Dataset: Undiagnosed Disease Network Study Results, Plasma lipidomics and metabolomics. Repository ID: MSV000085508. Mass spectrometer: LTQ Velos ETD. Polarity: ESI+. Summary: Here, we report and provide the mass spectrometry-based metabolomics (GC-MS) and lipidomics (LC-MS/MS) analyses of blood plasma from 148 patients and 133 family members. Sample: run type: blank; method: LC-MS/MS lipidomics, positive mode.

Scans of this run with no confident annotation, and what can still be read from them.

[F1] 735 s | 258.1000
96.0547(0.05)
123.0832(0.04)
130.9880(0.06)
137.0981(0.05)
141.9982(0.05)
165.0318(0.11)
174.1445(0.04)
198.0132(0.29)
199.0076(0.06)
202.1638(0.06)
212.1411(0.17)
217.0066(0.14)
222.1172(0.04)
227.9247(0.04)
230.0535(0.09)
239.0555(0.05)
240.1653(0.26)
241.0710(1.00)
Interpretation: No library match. Formula: undetermined.

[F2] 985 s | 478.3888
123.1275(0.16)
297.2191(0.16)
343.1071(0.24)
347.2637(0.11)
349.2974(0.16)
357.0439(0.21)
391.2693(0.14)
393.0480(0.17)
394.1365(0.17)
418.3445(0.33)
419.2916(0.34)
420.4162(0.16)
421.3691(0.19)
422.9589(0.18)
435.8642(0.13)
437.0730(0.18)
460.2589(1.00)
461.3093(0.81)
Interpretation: Best ion formula, uncertain: C29H52NO4+. Much of the strong signal is not assigned to this ion.

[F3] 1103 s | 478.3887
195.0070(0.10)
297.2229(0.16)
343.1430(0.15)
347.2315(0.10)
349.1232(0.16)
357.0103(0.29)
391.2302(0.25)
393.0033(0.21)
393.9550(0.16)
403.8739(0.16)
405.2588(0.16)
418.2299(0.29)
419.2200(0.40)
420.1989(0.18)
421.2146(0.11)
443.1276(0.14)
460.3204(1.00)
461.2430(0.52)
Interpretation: Best ion formula, uncertain: C29H52NO4+. Much of the strong signal is not assigned to this ion.

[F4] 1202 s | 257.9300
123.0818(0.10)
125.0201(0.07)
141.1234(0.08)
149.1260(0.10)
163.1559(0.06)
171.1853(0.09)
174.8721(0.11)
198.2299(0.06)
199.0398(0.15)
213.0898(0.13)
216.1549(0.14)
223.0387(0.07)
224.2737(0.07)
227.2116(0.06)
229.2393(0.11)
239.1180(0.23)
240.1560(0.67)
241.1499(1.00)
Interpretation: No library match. Formula: undetermined.

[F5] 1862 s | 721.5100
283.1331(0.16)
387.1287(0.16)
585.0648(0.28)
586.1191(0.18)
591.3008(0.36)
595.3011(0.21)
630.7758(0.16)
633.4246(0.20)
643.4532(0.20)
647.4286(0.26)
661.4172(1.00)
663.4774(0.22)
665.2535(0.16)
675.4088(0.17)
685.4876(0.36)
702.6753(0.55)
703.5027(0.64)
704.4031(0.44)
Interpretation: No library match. Formula: undetermined. Neutral losses: H2O to 703.5027, 2 H2O to 685.4876.
